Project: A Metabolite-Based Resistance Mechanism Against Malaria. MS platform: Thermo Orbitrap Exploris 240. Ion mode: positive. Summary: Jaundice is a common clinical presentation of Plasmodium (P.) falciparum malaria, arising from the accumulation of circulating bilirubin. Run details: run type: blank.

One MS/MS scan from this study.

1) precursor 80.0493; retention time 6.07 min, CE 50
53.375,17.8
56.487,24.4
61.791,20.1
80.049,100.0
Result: The ion is C5H6N+. This ion alone may not settle the call.
